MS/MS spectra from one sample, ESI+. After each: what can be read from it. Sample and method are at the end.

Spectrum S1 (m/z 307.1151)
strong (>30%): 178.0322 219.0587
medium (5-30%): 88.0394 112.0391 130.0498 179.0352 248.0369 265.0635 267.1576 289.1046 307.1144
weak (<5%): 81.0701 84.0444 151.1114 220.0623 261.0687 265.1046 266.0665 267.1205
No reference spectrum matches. Formula: undetermined. Fragments with one fitting formula: 130.0498 C5H8NO3+, 112.0391 C5H6NO2+, 88.0394 C3H6NO2+. RT 140 s.

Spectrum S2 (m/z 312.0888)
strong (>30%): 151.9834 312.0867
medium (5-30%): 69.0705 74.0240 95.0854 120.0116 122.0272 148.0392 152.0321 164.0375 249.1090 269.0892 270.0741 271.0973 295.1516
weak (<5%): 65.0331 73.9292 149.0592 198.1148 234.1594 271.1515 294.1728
Composition C12H19NNaO5S+; not identified further. This ion alone may not settle the call. RT 141 s.

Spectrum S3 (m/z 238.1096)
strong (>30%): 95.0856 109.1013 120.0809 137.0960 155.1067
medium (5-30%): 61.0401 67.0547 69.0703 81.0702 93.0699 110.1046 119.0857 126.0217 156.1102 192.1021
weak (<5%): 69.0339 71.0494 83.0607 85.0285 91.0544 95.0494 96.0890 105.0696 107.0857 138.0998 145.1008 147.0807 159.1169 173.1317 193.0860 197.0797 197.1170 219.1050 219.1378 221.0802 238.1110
Best ion formula, uncertain: C9H20NO4S+. This scan alone may not settle the call. Confidence 0.70. RT 141 s.
Annotated peaks: 238.1110 precursor; 155.1067 C9H15O2+; 137.0960 C9H13O+; 126.0217 C2H8NO3S+; 120.0809 C8H10N+; 119.0857 C9H11+; 109.1013 C8H13+; 107.0857 C8H11+; 95.0856 C7H11+; 93.0699 C7H9+; 81.0702 C6H9+; 69.0703 C5H9+; 67.0547 C5H7+

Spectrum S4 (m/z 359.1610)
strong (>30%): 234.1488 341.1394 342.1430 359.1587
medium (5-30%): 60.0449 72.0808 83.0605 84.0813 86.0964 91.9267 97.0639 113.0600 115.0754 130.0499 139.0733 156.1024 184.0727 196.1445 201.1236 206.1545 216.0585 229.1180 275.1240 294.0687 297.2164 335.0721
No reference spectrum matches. Formula: undetermined. Fragments with one fitting formula: 156.1024 C8H14NO2+, 130.0499 C5H8NO3+, 115.0754 C6H11O2+, 113.0600 C6H9O2+, 86.0964 C5H12N+, 84.0813 C5H10N+, 83.0605 C4H7N2+, 72.0808 C4H10N+, 60.0449 C2H6NO+. RT 141 s.

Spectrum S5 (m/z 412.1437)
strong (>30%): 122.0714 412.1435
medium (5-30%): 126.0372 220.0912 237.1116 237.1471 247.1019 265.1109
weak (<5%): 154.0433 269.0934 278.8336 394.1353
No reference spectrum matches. Tentative formulas, best first: C20H22N5O3S+ (88% of fragment height). Fragments with one fitting formula: 122.0714 C6H8N3+. RT 142 s.

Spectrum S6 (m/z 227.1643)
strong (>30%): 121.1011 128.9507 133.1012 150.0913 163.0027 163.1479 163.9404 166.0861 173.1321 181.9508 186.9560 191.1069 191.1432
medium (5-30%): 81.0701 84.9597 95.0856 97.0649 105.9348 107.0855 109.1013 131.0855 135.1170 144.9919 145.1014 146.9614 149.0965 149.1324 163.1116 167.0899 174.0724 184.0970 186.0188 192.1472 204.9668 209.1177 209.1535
Ion C13H23O3+, likely [M+H]+ of C13H22O3; structure open. Much of the strong signal is not assigned to this ion. RT 143 s.

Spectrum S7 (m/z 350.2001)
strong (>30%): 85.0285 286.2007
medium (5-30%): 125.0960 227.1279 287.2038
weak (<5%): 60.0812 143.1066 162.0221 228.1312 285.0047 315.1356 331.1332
Best ion formula, uncertain: C16H32NO5S+. Confidence 0.52. RT 143 s.
Annotated peaks: 286.2007 C15H28NO4+; 227.1279 C12H19O4+; 125.0960 C8H13O+; 85.0285 C4H5O2+; 60.0812 C3H10N+

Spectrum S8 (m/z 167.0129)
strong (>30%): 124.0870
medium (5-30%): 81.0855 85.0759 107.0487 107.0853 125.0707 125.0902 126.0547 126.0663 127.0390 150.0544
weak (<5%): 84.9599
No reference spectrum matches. Formula: undetermined. RT 144 s.

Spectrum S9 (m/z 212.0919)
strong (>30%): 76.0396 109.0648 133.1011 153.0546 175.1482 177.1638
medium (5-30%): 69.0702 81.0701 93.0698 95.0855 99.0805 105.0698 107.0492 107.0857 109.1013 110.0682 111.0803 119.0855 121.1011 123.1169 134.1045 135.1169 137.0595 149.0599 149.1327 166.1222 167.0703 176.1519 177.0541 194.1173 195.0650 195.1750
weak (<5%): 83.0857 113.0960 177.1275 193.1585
Ion C10H14NO4+, likely [M+H]+ of C10H13NO4; structure open. Class: Carboxylic acids and derivatives. Confidence 0.85. RT 145 s.
Annotated peaks: 195.0650 C10H11O4+; 177.0541 C10H9O3+; 167.0703 C9H11O3+; 153.0546 C8H9O3+; 149.0599 C9H9O2+; 137.0595 C8H9O2+; 121.1011 C9H13+; 119.0855 C9H11+; 113.0960 C7H13O+; 111.0803 C7H11O+; 109.1013 C8H13+; 109.0648 C7H9O+; 107.0857 C8H11+; 107.0492 C7H7O+; 105.0698 C8H9+; 99.0805 C6H11O+; 95.0855 C7H11+; 93.0698 C7H9+; 83.0857 C6H11+; 81.0701 C6H9+; 76.0396 C2H6NO2+; 69.0702 C5H9+

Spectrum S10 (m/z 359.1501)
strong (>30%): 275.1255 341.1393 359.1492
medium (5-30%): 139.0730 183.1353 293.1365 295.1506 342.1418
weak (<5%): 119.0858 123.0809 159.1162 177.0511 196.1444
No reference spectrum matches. Tentative formulas, best first: C15H28NaO6S+ (84% of fragment height). If right, neutral C15H28O6S, [M+Na]+. Assuming C15H28NaO6S+: peaks explained: 341.1393 C15H26NaO5S+, 295.1506 C14H24NaO5+, 183.1353 C9H20NaO2+, 159.1162 C12H15+, 139.0730 C6H12NaO2+, 123.0809 C8H11O+, 119.0858 C9H11+. Losses from the precursor: H2O to 341.1393. RT 145 s.

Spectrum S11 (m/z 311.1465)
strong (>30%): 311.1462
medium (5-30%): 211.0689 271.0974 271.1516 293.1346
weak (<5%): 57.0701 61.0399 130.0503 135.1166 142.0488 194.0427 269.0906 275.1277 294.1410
Ion C14H24NaO6+, likely [M+Na]+ of C14H24O6; structure open. RT 145 s.

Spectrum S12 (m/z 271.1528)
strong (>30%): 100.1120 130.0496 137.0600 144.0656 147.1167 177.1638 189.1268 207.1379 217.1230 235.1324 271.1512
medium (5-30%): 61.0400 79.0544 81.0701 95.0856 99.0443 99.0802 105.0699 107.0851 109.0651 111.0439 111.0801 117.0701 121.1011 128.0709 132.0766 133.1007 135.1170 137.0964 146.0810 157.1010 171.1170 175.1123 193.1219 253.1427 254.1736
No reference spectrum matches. Tentative formulas, best first: C8H24N4O4P+ (82% of fragment height). If right, neutral C8H23N4O4P, [M+H]+. Assuming C8H24N4O4P+: peaks explained: 253.1427 C8H22N4O3P+, 100.1120 C6H14N+, 99.0802 C6H11O+, 81.0701 C6H9+, 79.0544 C6H7+. Losses from the precursor: H2O to 253.1427, 2 H2O to 235.1324, CH2O2 + H2O to 207.1379. RT 147 s.

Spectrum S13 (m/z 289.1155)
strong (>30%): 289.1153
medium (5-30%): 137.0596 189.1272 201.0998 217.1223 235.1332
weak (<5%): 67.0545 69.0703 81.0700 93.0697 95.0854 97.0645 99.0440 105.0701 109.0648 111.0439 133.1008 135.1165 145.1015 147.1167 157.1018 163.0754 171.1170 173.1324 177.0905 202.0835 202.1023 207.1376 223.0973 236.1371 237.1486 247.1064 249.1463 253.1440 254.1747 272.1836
Ion C13H18N2NaO4+, likely [M+Na]+ of C13H18N2O4; structure open. This ion alone may not settle the call. Confidence 0.80. RT 147 s.
Annotated peaks: 289.1153 precursor; 247.1064 C11H16N2NaO3+; 223.0973 C12H15O4+; 202.0835 C10H13NNaO2+; 201.0998 C10H14N2NaO+; 177.0905 C11H13O2+; 163.0754 C10H11O2+; 157.1018 C12H13+; 147.1167 C11H15+; 145.1015 C11H13+; 137.0596 C8H9O2+; 135.1165 C10H15+; 133.1008 C10H13+; 111.0439 C6H7O2+; 109.0648 C7H9O+; 105.0701 C8H9+; 99.0440 C5H7O2+; 97.0645 C6H9O+; 95.0854 C7H11+; 93.0697 C7H9+; 81.0700 C6H9+; 69.0703 C5H9+; 67.0545 C5H7+

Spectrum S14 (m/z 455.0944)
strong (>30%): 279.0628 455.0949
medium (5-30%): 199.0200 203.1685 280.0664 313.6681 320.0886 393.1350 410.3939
Best ion formula, uncertain: C21H20NaO10+. This scan alone may not settle the call. Confidence 0.85. RT 147 s.
Annotated peaks: 455.0949 precursor; 279.0628 C15H12NaO4+
Candidates for C21H20O10 [M+Na]+, with the chance of each: O=C1CC(c2ccc(OC3OC(C(=O)O)C(O)C(O)C3O)cc2)Oc2cc(O)ccc21 0.08; O=C(C=Cc1ccc(O)cc1)c1ccc(O)cc1OC1OC(C(=O)O)C(O)C(O)C1O 0.03; something else 0.89

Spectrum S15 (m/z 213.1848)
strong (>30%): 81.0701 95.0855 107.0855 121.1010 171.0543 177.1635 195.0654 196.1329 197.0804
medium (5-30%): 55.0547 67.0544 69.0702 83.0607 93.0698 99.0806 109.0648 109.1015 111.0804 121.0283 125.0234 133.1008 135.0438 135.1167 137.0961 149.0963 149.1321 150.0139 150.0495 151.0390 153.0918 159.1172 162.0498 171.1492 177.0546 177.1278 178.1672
Composition C13H25O2+; not identified further. Much of the strong signal is not assigned to this ion. RT 148 s.

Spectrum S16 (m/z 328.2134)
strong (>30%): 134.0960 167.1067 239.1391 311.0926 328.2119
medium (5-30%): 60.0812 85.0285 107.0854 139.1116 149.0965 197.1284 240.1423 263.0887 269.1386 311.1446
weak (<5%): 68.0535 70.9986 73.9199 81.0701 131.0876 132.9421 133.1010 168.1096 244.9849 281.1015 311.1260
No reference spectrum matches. Formula: undetermined. Fragments with one fitting formula: 149.0965 C10H13O+, 134.0960 C9H12N+, 107.0854 C8H11+, 85.0285 C4H5O2+, 60.0812 C3H10N+. Often a marker: 85.0285 (the acylcarnitine marker); isomers are possible. RT 148 s.

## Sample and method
Organism: Rattus norvegicus
Mass spectrometer: Q Exactive
Preparation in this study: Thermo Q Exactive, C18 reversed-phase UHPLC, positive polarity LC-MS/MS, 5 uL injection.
Study design: Rat plasma and urine were profiled by untargeted LC-MS/MS to study gut microbiome metabolites that are cleared by renal organic anion transporters. The runs include plasma and urine samples from rats, blanks, standard mixes, resuspension solvent and wash runs.
Material: urine
Method: C18 RP-UHPLC, Q Exactive, positive mode
